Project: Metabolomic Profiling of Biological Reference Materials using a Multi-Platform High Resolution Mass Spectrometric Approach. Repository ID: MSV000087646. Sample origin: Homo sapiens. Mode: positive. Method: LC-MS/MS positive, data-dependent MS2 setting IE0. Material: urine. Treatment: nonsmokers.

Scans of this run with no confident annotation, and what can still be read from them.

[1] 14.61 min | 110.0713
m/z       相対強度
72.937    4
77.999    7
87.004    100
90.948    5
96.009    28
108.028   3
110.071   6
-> Tentative composition C5H8N3+. This scan alone may not settle the call. Much of the strong signal is not assigned to this ion.

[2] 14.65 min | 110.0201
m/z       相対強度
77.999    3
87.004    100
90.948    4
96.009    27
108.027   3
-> Reads as magnesium adduct ion (MgC2H4N3O+).

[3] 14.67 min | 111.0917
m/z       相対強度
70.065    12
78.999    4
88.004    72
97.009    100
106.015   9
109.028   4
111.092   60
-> Composition C6H11N2+; not identified further. This scan alone may not settle the call. Much of the strong signal is not assigned to this ion.

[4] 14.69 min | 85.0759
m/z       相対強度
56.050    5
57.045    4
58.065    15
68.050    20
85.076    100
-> C4H9N2+; most likely C4H8N2 as [M+H]+. No structure assigned.
Peak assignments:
85.076: C4H9N2+ precursor
68.050: C4H6N+ (loss of NH3)
58.065: C3H8N+ (loss of HCN)
57.045: C2H5N2+ (loss of C2H4)
56.050: C3H6N+ (loss of CH3N)
Chance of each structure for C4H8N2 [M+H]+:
4-aminobutanenitrile, N#CCCCN: 0.11
2-methylpropane-1,3-diimine, CC(C=N)C=N: 0.04
none of these: 0.85

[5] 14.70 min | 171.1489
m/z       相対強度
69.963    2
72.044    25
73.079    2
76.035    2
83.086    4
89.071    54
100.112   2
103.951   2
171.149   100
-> C9H19N2O+; most likely C9H18N2O as [M+H]+. No structure assigned.
Peak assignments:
171.149: C9H19N2O+ precursor
100.112: C6H14N+ (loss of C3H5NO)
89.071: C3H9N2O+ (loss of C6H10)
83.086: C6H11+ (loss of C3H8N2O)
72.044: C3H6NO+ (loss of C6H13N)
Chance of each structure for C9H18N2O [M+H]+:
3-Cyclohexyl-1,1-dimethylurea, CN(C)C(=O)NC1CCCCC1: 0.28
none of these: 0.72

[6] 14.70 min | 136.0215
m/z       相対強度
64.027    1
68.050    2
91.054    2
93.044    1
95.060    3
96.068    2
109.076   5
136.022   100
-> Tentative composition C7H6NS+.

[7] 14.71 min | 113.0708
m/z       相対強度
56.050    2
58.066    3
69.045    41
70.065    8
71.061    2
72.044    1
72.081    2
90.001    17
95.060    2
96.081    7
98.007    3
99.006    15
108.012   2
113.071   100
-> C5H9N2O+; most likely C5H8N2O as [M+H]+. No structure assigned.
Peak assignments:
113.071: C5H9N2O+ precursor
95.060: C5H7N2+ (loss of H2O)
71.061: C3H7N2+ (loss of C2H2O)
70.065: C4H8N+ (loss of HNCO)
69.045: C3H5N2+ (loss of C2H4O)
58.066: C3H8N+ (loss of C2HNO)
56.050: C3H6N+ (loss of C2H3NO)
Chance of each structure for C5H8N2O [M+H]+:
OCCn1ccnc1: 0.45
none of these: 0.55

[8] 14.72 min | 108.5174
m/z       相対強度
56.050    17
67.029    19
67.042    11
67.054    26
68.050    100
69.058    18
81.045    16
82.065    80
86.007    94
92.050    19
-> Not annotated.

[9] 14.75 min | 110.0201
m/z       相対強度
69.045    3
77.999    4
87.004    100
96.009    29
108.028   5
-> Reads as magnesium adduct ion (MgC2H4N3O+).

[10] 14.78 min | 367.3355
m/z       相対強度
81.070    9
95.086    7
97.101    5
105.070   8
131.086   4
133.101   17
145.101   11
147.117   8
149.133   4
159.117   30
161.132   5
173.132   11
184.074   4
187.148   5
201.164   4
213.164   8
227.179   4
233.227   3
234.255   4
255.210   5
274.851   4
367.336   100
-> Likely 4beta-hydroxy-cholesterol (LMST01010014), CC(C)CCCC(C)C1CCC2C3CC=C4C(O)C(O)CCC4(C)C3CCC12C or a close isomer (C27H46O2, [M+H-2H2O]+). Likely class: Steroids and steroid derivatives.
Peak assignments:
367.336: C27H43+ precursor
255.210: C19H27+
233.227: C17H29+
227.179: C17H23+
213.164: C16H21+
201.164: C15H21+
187.148: C14H19+
173.132: C13H17+
161.132: C12H17+
159.117: C12H15+
149.133: C11H17+
147.117: C11H15+
145.101: C11H13+
133.101: C10H13+
131.086: C10H11+
105.070: C8H9+
97.101: C7H13+
95.086: C7H11+
81.070: C6H9+
Chance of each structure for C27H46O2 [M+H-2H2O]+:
4beta-hydroxy-cholesterol (LMST01010014), CC(C)CCCC(C)C1CCC2C3CC=C4C(O)C(O)CCC4(C)C3CCC12C: 0.20
7alpha-Hydroxycholesterol, CC(C)CCCC(C)C1CCC2C3C(O)C=C4CC(O)CCC4(C)C3CCC12C: 0.15
CC(C)CCCC(C)C1CCC2C1(C)CCC1C3(C)CCC(O)CC3=CCC12O: 0.13
CC(C)CCCC(C)C1CCC2C3C=CC4(O)CC(O)CCC4(C)C3CCC12C: 0.08
CC(C)CCCC(C)C1CCC2C3CC=C4CC(O)CCC4(C)C3C(O)CC12C: 0.08
none of these: 0.36

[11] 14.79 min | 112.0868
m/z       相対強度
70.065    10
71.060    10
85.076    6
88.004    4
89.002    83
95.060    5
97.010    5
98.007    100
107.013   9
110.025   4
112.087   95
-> C5H10N3+; most likely C5H9N3 as [M+H]+. No structure assigned. Much of the strong signal is not assigned to this ion.

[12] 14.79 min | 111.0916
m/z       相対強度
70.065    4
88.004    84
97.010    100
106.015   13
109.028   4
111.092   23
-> Composition C6H11N2+; not identified further. This scan alone may not settle the call. Much of the strong signal is not assigned to this ion.

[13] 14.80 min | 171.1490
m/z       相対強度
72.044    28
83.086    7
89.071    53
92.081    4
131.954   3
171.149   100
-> Tentatively 3-Cyclohexyl-1,1-dimethylurea, CN(C)C(=O)NC1CCCCC1 or a related isomer (C9H18N2O, [M+H]+).
Peak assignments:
171.149: C9H19N2O+ precursor
89.071: C3H9N2O+ (loss of C6H10)
83.086: C6H11+ (loss of C3H8N2O)
72.044: C3H6NO+ (loss of C6H13N)
Chance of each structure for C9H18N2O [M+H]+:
3-Cyclohexyl-1,1-dimethylurea, CN(C)C(=O)NC1CCCCC1: 0.33
none of these: 0.67

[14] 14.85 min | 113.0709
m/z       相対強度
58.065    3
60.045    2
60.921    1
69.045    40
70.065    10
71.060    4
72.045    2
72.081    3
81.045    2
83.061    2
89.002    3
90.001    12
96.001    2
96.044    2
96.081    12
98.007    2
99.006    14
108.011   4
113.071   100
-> C5H9N2O+; most likely C5H8N2O as [M+H]+. No structure assigned.
Peak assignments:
113.071: C5H9N2O+ precursor
96.044: C5H6NO+ (loss of NH3)
83.061: C4H7N2+ (loss of CH2O)
81.045: C4H5N2+ (loss of CH4O)
72.045: C3H6NO+ (loss of C2H3N)
71.060: C3H7N2+ (loss of C2H2O)
70.065: C4H8N+ (loss of HNCO)
69.045: C3H5N2+ (loss of C2H4O)
60.045: C2H6NO+ (loss of C3H3N)
58.065: C3H8N+ (loss of C2HNO)
Chance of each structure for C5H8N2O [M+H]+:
OCCn1ccnc1: 0.45
none of these: 0.55

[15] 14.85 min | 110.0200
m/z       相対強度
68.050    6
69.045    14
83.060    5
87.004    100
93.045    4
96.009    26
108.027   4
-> Reads as magnesium adduct ion (MgC2H4N3O+). This scan alone may not settle the call.

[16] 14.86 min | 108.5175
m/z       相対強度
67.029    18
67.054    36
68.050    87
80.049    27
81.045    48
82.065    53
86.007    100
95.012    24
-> Unassigned.

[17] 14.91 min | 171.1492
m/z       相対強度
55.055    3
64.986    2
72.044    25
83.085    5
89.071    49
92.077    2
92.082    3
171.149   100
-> C9H19N2O+; most likely C9H18N2O as [M+H]+. No structure assigned.
Peak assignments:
171.149: C9H19N2O+ precursor
89.071: C3H9N2O+ (loss of C6H10)
83.085: C6H11+ (loss of C3H8N2O)
72.044: C3H6NO+ (loss of C6H13N)
55.055: C4H7+
Chance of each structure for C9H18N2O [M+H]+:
3-Cyclohexyl-1,1-dimethylurea, CN(C)C(=O)NC1CCCCC1: 0.28
none of these: 0.72

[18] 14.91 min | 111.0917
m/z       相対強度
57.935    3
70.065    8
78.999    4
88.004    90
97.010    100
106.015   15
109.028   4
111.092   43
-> Composition C6H11N2+; not identified further. This scan alone may not settle the call. Much of the strong signal is not assigned to this ion.

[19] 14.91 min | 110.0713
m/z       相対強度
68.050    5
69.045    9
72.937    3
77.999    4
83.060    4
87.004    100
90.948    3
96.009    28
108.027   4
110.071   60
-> Tentative composition C5H8N3+. This scan alone may not settle the call. Much of the strong signal is not assigned to this ion.

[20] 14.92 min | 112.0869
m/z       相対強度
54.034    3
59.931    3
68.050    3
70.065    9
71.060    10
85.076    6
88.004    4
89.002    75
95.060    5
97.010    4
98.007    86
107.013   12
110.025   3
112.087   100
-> C5H10N3+; most likely C5H9N3 as [M+H]+. No structure assigned. Much of the strong signal is not assigned to this ion.

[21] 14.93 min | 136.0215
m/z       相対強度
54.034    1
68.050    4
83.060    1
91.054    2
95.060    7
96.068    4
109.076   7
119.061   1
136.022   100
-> Tentative composition C7H6NS+. This scan alone may not settle the call.

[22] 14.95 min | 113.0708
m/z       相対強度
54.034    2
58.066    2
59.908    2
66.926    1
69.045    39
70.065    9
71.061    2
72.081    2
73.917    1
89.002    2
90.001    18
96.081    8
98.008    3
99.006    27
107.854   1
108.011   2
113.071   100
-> C5H9N2O+; most likely C5H8N2O as [M+H]+. No structure assigned.
